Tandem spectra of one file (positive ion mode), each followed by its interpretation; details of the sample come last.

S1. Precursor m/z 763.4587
763.4561 : 67 [C40H68NaO12+ precursor]
761.5674 : 8
761.5348 : 7
761.4390 : 10
759.5425 : 6
747.6396 : 6
567.3301 : 6
353.0874 : 7 [C16H17O9+]
337.2294 : 7
309.2374 : 6
284.2687 : 20
283.2621 : 100 [C18H35O2+]
184.0688 : 9
133.0813 : 6
Annotation: Tentative composition C40H68NaO12+. Retention time: 607 s.

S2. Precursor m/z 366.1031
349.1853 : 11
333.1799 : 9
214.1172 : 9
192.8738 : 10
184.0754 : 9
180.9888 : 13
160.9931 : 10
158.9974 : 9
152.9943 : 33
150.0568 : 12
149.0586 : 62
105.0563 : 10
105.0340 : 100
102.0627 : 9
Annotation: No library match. No confident formula. Retention time: 367 s.

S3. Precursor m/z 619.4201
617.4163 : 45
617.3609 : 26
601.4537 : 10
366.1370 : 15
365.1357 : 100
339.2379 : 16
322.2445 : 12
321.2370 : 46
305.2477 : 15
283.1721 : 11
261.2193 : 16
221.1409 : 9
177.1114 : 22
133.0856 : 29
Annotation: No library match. No confident formula. Low-mass fragments fit 133.0856 C6H13O3+. Possible markers: 133.0856 (polyethylene glycol unit). Retention time: 436 s.

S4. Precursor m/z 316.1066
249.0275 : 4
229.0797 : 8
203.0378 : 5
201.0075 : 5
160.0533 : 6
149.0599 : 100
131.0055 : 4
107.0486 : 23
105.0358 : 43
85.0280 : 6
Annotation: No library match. No confident formula. Low-mass fragments fit 85.0280 C4H5O2+. Retention time: 268 s.

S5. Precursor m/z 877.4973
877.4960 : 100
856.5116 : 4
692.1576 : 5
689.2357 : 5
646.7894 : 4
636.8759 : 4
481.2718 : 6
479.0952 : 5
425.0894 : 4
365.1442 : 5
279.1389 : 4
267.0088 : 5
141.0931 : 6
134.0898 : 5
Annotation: Tentative composition C38H78NaO20+. Another ion of the same compound would help confirm this. Retention time: 236 s.

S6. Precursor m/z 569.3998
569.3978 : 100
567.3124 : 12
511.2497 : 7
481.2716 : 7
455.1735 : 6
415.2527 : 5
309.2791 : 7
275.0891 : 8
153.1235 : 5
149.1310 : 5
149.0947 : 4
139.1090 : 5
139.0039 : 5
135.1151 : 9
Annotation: Tentative composition C30H58NaO8+. Another ion of the same compound would help confirm this. Retention time: 540 s.

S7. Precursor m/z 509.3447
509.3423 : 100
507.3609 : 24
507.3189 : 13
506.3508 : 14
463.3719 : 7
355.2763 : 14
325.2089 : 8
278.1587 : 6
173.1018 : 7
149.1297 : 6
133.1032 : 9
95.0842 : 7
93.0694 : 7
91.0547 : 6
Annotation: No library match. No confident formula. Low-mass fragments fit 93.0694 C7H9+, 91.0547 C7H7+. Possible markers: 91.0547 (benzyl or tropylium). Retention time: 566 s.

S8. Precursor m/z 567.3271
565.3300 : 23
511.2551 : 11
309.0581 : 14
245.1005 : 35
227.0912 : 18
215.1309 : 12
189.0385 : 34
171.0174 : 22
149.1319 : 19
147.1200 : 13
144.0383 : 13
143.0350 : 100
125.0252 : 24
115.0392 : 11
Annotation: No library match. No confident formula. Low-mass fragments fit 149.1319 C11H17+, 115.0392 C5H7O3+. Retention time: 522 s.

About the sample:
Species: Homo sapiens
Acquired on: maXis
Study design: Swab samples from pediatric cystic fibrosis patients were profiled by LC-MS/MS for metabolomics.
Method: maXis LC-MS/MS
Clinical group: pediatric cystic fibrosis
Project: Pediatric CF samples
Tags: Cystic fibrosis, pediatric
Accession: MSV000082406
